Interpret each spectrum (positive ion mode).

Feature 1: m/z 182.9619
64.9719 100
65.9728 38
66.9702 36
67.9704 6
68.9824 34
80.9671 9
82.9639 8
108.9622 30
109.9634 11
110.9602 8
Reads as inorganic or metal-containing ion. Confidence 0.80. Retention 0.2 min.

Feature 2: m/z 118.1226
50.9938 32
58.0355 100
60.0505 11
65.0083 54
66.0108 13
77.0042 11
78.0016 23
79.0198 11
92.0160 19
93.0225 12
Best ion formula, uncertain: C6H16NO+. Some main peaks are unassigned, so the spectrum may be mixed. Retention 0.3 min.

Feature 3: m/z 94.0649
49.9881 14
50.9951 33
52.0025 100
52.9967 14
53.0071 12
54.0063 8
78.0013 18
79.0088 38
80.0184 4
Composition C6H8N+; not identified further. Some main peaks are unassigned, so the spectrum may be mixed. Retention 0.3 min.

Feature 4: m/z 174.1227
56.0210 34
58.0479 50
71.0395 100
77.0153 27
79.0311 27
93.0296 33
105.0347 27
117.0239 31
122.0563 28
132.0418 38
Best ion formula, uncertain: C7H16N3O2+. This scan alone may not settle the call. Some main peaks are unassigned, so the spectrum may be mixed. Retention 0.3 min.

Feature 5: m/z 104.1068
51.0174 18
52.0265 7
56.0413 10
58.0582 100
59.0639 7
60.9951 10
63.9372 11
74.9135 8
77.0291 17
Best ion formula, uncertain: C5H14NO+. Some main peaks are unassigned, so the spectrum may be mixed. Retention 0.3 min.

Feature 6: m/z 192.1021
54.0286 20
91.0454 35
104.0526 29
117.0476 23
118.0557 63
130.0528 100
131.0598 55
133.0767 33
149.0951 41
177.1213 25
Composition C11H14NO2+; not identified further. This scan alone may not settle the call. Some main peaks are unassigned, so the spectrum may be mixed. Retention 0.4 min.

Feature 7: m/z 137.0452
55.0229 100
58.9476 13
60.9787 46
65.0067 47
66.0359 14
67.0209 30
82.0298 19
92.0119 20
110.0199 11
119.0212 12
Composition C5H5N4O+; not identified further. This scan alone may not settle the call. Some main peaks are unassigned, so the spectrum may be mixed. Retention 0.4 min.

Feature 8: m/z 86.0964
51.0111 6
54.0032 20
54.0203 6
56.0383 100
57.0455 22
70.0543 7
Best ion formula, uncertain: C5H12N+. This scan alone may not settle the call. Some main peaks are unassigned, so the spectrum may be mixed. Retention 0.4 min.

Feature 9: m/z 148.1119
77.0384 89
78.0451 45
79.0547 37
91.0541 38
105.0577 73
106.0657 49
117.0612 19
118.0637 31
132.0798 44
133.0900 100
Composition C10H14N+; not identified further. Confidence 0.99. Retention 0.4 min.
Chance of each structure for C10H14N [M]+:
  ethenyl-dimethyl-phenylazanium, C=C[N+](C)(C)c1ccccc1, p=8%
  CC1C[N+]1(C)c1ccccc1 (in silico), p=3%
  not listed, p=89%

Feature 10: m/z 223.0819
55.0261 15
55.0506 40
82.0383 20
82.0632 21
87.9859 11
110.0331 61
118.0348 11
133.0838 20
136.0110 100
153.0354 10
Ion C9H11N4O3+, likely [M+H]+ of C9H10N4O3; structure open. Some main peaks are unassigned, so the spectrum may be mixed. Retention 0.5 min.

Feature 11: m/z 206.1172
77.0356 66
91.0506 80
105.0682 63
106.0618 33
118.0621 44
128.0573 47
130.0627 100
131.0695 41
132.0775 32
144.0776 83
Composition C12H16NO2+; not identified further. This scan alone may not settle the call. Some main peaks are unassigned, so the spectrum may be mixed. Retention 0.5 min.

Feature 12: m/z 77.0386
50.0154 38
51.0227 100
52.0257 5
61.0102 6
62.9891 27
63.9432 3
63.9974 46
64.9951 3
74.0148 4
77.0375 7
[M+H-H2O]+ of C6H6O; best candidate, uncertain: Phenol, Oc1ccccc1. This scan alone may not settle the call. Confidence 0.55. Retention 0.5 min.
Chance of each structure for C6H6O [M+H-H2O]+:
  Phenol, Oc1ccccc1, p=55%
  not listed, p=45%

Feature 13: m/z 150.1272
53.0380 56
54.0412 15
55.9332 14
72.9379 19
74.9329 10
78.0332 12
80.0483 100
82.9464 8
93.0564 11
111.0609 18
Composition C10H16N+; not identified further. This scan alone may not settle the call. Confidence 0.98. Retention 0.8 min.
Chance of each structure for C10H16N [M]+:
  1-pentylpyridin-1-ium, CCCCC[n+]1ccccc1, p=9%
  1-pentan-3-ylpyridin-1-ium, CCC(CC)[n+]1ccccc1, p=3%
  1-(2-methylbutyl)pyridin-1-ium, CCC(C)C[n+]1ccccc1, p=3%
  not listed, p=85%

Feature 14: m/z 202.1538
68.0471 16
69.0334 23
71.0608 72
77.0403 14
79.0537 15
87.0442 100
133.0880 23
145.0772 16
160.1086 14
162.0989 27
Tentative formulas, best first: C9H20N3O2+, score 0.31. Precursor loses C3H6 to 160.1086. Fragments with one fitting formula: 87.0442 C4H7O2+, 71.0608 C3H7N2+. Retention 0.8 min.

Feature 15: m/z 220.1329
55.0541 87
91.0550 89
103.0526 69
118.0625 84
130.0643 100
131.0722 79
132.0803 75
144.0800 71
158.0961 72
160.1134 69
Best ion formula, uncertain: C13H18NO2+. Confidence 0.82. Retention 0.8 min.

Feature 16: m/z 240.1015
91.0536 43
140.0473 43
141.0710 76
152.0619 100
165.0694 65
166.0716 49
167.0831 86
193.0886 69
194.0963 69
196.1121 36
Best ion formula, uncertain: C15H14NO2+. This scan alone may not settle the call. Confidence 0.80. Retention 0.8 min.

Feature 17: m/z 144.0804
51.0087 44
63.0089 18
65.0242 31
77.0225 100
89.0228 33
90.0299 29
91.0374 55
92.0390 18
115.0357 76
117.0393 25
Composition C10H10N+; not identified further. This scan alone may not settle the call. Some main peaks are unassigned, so the spectrum may be mixed. Retention 0.9 min.

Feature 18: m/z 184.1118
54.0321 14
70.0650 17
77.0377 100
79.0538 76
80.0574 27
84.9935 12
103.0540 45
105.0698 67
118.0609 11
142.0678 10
Best ion formula, uncertain: C13H14N+. This ion alone may not settle the call. Confidence 0.70. Retention 1.0 min.

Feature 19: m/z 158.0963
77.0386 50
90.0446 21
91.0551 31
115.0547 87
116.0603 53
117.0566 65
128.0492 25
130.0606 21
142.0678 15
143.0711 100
Ion C11H12N+, likely [M+H]+ of C11H11N; structure open. Confidence 0.72. Retention 1.1 min.

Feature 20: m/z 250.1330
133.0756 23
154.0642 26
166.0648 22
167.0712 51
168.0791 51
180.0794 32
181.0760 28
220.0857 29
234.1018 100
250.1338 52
Best ion formula, uncertain: C16H16N3+. Confidence 0.60. Retention 1.2 min.

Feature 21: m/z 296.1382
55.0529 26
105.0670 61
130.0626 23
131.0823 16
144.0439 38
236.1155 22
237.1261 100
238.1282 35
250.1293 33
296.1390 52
Ion C17H18N3O2+, likely [M+H]+ of C17H17N3O2; structure open. Retention 1.2 min.

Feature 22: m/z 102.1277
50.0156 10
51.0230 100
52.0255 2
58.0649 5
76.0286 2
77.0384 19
Composition C6H16N+; not identified further. Retention 1.3 min.

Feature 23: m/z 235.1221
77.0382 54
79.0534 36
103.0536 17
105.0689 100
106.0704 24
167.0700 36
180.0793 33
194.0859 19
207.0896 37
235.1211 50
Best ion formula, uncertain: C16H15N2+. Confidence 0.78. Retention 1.3 min.

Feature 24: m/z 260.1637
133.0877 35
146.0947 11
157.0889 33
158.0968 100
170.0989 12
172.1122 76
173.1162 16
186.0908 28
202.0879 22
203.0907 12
Ion C16H22NO2+, likely [M+H]+ of C16H21NO2; structure open. Confidence 0.84. Retention 1.4 min.

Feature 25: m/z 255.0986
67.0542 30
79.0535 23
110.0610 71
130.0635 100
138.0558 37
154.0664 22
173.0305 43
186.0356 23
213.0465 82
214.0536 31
Fragments with one fitting formula: 138.0558 C7H8NO2+, 110.0610 C6H8NO+, 67.0542 C5H7+. Retention 1.4 min.

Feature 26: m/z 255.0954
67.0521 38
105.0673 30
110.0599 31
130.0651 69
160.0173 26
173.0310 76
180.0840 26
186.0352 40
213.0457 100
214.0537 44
Fragments with one fitting formula: 130.0651 C9H8N+. Commonly read as 130.0651 (indole methylene), though other structures fit. Retention 1.5 min.

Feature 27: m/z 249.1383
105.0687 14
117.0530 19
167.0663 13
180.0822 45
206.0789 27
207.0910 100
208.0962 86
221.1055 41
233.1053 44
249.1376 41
Best ion formula, uncertain: C17H17N2+. Confidence 0.60. Retention 1.5 min.

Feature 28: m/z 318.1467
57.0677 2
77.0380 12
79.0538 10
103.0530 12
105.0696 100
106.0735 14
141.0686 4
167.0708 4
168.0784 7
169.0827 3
Tentative formulas, best first: C13H24N3O4S+, score 0.10. Retention 1.5 min.

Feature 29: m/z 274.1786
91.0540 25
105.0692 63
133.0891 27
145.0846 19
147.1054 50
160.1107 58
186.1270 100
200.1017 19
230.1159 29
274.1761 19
Best ion formula, uncertain: C17H24NO2+. Confidence 0.63. Retention 1.6 min.

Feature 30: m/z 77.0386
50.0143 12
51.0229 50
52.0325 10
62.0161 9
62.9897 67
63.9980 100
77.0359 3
Best ion formula, uncertain: C6H5+. This scan alone may not settle the call. Some main peaks are unassigned, so the spectrum may be mixed. Retention 1.6 min.

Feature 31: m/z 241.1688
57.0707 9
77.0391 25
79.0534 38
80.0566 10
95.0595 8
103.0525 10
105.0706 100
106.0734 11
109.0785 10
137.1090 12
Best ion formula, uncertain: C16H21N2+. Confidence 0.83. Retention 1.6 min.

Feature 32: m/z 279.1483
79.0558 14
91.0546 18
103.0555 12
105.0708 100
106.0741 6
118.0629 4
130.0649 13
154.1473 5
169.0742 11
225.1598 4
Ion C18H19N2O+, likely [M+H]+ of C18H18N2O; structure open. Confidence 0.81. Retention 1.7 min.

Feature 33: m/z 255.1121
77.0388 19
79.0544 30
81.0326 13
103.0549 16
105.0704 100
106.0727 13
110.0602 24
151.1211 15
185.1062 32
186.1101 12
Best ion formula, uncertain: C15H15N2O2+. Confidence 0.60. Retention 1.8 min.

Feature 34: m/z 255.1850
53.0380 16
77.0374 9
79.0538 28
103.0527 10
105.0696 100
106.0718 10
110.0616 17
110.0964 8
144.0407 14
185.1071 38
Best ion formula, uncertain: C17H23N2+. Confidence 0.65. Retention 1.8 min.

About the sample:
Species named by the depositors: Marine sponges, algae and tunicates
Study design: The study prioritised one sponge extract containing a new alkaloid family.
This injection: method: UPLC-QTOF MS/MS, Agilent 6545; extract: n-BuOH partition of EtOH extract; material: marine sponge n-BuOH extract
Title: Marine Specimens Lab
